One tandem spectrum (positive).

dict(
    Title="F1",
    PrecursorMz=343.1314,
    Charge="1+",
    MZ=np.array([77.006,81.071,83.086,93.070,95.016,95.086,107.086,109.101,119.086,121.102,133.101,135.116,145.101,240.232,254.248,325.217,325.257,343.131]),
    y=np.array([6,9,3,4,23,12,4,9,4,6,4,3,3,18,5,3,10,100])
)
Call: Low-mass fragments fit 145.101 C11H13+, 133.101 C10H13+, 121.102 C9H13+, 119.086 C9H11+, 109.101 C8H13+, 107.086 C8H11+, 95.086 C7H11+, 93.070 C7H9+, 83.086 C6H11+, 81.071 C6H9+. tR 578 s.

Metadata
Source given for the study: environmental samples
Mass spectrometer: Q Exactive
Preparation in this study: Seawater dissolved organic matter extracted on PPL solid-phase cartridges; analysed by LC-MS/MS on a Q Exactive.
Extract: PPL solid phase extraction
Setting: coastal survey (MBHUI)
Material: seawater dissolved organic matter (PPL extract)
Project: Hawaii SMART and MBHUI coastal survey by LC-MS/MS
